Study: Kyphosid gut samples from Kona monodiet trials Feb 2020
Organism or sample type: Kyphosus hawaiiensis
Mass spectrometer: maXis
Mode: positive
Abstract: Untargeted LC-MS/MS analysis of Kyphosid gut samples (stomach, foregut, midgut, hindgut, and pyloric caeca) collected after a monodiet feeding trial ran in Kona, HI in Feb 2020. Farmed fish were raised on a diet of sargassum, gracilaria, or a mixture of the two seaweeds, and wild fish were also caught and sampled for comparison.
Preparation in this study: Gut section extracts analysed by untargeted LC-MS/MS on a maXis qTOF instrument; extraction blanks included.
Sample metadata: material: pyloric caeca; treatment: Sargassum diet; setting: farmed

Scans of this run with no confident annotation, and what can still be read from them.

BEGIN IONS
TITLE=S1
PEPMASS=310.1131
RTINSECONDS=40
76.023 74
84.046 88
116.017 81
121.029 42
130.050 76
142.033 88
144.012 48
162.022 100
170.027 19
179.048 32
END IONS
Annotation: Ion formula probably C11H20NO9+. Much of the strong signal is not assigned to this ion.

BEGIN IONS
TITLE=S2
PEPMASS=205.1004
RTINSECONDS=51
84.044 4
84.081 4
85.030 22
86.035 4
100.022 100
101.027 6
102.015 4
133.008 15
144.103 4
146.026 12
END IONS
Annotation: Mass differences fit C3H9N to 146.026. Formula candidates: C8H17N2O2S+, score 0.11.

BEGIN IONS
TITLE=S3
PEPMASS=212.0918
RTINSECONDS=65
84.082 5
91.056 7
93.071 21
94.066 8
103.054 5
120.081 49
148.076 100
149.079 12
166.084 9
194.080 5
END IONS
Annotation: Ion formula probably C10H14NO4+. The call may need more than this one scan. Confidence 0.80.
Peaks:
- m/z 103.054 C8H7+
- m/z 120.081 C8H10N+
- m/z 148.076 C9H10NO+

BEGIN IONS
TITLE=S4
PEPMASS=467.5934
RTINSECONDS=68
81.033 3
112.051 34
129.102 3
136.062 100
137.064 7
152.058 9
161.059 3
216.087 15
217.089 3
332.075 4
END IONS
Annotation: Low-mass fragments fit 136.062 C5H6N5+, 112.051 C4H6N3O+.

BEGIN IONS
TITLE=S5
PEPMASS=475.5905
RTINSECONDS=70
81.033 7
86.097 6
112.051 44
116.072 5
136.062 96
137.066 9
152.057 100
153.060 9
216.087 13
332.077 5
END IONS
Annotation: Low-mass fragments fit 136.062 C5H6N5+, 112.051 C4H6N3O+, 86.097 C5H12N+.

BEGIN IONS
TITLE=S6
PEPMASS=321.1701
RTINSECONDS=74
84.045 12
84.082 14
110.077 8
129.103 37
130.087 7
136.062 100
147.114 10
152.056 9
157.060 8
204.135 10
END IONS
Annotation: Low-mass fragments fit 129.103 C6H13N2O+, 84.045 C4H6NO+.

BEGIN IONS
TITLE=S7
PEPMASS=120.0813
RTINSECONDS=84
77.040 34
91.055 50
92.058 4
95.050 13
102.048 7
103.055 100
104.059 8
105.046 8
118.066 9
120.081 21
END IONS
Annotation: Ion formula probably C8H10N+. Possibly formed in the source. Confidence 0.89.
Peaks:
- m/z 91.055 C7H7+
- m/z 103.055 C8H7+
- m/z 120.081 precursor

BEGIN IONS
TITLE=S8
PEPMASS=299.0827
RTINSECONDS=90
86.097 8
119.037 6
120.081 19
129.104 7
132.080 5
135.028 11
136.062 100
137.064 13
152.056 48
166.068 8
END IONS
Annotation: Low-mass fragments fit 120.081 C8H10N+, 86.097 C5H12N+.

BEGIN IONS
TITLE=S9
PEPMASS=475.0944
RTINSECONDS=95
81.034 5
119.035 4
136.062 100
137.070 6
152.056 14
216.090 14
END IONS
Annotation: Low-mass fragments fit 136.062 C5H6N5+, 81.034 C5H5O+.

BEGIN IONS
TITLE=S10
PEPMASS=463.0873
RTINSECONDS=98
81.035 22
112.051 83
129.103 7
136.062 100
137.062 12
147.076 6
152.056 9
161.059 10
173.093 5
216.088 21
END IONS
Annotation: Low-mass fragments fit 173.093 C7H13N2O3+, 136.062 C5H6N5+.

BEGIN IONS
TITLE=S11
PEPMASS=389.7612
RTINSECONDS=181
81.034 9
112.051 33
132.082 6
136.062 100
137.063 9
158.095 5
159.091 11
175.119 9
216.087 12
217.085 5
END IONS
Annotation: Low-mass fragments fit 136.062 C5H6N5+, 132.082 C9H10N+, 112.051 C4H6N3O+, 81.034 C5H5O+.

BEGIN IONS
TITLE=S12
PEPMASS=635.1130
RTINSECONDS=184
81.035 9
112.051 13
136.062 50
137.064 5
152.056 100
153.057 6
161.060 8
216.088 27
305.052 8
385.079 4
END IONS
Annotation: Low-mass fragments fit 136.062 C5H6N5+, 112.051 C4H6N3O+.

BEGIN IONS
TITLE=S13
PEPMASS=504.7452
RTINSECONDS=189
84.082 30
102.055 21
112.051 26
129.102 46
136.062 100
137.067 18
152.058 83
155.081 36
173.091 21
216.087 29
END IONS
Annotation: Low-mass fragments fit 136.062 C5H6N5+, 112.051 C4H6N3O+, 102.055 C4H8NO2+, 84.082 C5H10N+.

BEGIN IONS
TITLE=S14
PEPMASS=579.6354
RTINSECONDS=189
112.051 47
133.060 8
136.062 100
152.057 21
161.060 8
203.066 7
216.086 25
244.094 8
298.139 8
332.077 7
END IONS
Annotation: Low-mass fragments fit 136.062 C5H6N5+, 112.051 C4H6N3O+.

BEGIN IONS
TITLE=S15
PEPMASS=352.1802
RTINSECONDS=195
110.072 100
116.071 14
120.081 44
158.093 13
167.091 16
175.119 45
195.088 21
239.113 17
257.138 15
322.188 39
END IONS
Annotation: Low-mass fragments fit 158.093 C6H12N3O2+, 120.081 C8H10N+, 116.071 C5H10NO2+, 110.072 C5H8N3+.

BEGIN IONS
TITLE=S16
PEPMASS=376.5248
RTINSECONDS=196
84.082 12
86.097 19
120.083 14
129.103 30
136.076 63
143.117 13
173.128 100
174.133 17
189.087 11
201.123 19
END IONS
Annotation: Low-mass fragments fit 136.076 C8H10NO+, 129.103 C6H13N2O+, 86.097 C5H12N+.

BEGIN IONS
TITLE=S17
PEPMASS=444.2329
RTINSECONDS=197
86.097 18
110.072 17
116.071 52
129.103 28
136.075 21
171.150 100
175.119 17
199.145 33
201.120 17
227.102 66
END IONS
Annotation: Low-mass fragments fit 171.150 C9H19N2O+, 129.103 C6H13N2O+, 116.071 C5H10NO2+, 110.072 C5H8N3+.

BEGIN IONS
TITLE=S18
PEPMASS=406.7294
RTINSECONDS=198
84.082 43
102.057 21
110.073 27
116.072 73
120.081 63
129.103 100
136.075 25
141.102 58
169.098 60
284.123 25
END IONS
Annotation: Low-mass fragments fit 169.098 C8H13N2O2+, 129.103 C6H13N2O+, 120.081 C8H10N+.

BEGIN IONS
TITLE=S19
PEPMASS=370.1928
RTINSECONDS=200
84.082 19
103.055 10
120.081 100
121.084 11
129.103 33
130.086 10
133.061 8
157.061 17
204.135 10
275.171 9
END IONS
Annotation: Low-mass fragments fit 157.061 C6H9N2O3+, 129.103 C6H13N2O+, 120.081 C8H10N+, 103.055 C8H7+.

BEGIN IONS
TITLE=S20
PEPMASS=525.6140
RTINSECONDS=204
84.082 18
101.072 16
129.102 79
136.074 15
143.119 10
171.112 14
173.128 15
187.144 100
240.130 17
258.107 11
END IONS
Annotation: Low-mass fragments fit 143.119 C7H15N2O+, 129.102 C6H13N2O+, 84.082 C5H10N+.

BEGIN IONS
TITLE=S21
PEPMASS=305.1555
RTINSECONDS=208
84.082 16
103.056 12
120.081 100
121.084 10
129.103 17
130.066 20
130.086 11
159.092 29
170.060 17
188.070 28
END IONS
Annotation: Not annotated.

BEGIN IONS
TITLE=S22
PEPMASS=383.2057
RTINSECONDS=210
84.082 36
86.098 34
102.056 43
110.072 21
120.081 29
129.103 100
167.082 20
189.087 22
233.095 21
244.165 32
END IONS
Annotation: Low-mass fragments fit 167.082 C8H11N2O2+, 129.103 C6H13N2O+, 120.081 C8H10N+, 110.072 C5H8N3+, 102.056 C4H8NO2+, 84.082 C5H10N+.

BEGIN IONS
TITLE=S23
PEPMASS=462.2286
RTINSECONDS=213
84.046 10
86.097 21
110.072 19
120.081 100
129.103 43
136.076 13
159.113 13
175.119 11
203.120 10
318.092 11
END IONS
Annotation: Low-mass fragments fit 136.076 C8H10NO+, 129.103 C6H13N2O+, 120.081 C8H10N+.

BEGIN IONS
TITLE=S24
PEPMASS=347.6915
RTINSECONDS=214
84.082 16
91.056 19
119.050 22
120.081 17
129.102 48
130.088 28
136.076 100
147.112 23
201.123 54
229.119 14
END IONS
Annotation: Low-mass fragments fit 136.076 C8H10NO+, 129.102 C6H13N2O+, 120.081 C8H10N+.

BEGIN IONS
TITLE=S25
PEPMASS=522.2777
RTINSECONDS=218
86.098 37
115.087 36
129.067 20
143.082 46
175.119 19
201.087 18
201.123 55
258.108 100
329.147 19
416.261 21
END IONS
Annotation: Low-mass fragments fit 143.082 C6H11N2O2+, 129.067 C5H9N2O2+, 115.087 C5H11N2O+.

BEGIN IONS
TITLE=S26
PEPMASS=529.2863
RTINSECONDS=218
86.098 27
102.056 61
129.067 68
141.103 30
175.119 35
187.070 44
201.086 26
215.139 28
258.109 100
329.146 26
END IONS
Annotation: Low-mass fragments fit 141.103 C7H13N2O+, 129.067 C5H9N2O2+.

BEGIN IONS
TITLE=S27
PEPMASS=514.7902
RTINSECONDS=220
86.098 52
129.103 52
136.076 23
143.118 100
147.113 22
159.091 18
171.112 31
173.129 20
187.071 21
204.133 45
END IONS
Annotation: Low-mass fragments fit 173.129 C8H17N2O2+, 147.113 C6H15N2O2+, 143.118 C7H15N2O+, 136.076 C8H10NO+, 129.103 C6H13N2O+.

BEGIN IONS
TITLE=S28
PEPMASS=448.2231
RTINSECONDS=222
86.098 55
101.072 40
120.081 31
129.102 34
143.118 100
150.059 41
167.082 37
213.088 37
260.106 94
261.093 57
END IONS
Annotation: Low-mass fragments fit 167.082 C8H11N2O2+, 143.118 C7H15N2O+, 120.081 C8H10N+.

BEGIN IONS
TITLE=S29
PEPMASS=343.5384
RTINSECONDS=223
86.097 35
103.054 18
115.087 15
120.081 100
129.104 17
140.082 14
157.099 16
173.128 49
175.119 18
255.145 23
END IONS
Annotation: Low-mass fragments fit 140.082 C6H10N3O+, 120.081 C8H10N+, 115.087 C5H11N2O+, 103.054 C8H7+.

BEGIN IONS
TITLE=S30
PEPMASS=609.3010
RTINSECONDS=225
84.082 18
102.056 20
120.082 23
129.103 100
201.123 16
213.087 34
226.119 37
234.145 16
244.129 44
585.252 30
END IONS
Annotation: Low-mass fragments fit 129.103 C6H13N2O+, 120.082 C8H10N+.

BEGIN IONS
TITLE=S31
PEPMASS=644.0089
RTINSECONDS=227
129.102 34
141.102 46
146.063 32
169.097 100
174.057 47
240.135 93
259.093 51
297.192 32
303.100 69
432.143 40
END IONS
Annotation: Low-mass fragments fit 141.102 C7H13N2O+.

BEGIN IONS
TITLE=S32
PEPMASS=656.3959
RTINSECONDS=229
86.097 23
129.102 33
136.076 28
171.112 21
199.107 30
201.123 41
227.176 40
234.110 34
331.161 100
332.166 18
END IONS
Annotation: Low-mass fragments fit 136.076 C8H10NO+, 129.102 C6H13N2O+.

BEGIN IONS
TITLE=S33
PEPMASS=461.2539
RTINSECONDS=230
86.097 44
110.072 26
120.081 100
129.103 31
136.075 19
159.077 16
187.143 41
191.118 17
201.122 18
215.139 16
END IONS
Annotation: Low-mass fragments fit 159.077 C6H11N2O3+, 129.103 C6H13N2O+, 120.081 C8H10N+, 86.097 C5H12N+.

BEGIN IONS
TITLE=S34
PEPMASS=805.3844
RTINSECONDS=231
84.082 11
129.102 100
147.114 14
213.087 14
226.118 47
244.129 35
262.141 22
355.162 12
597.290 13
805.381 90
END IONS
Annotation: Low-mass fragments fit 129.102 C6H13N2O+.
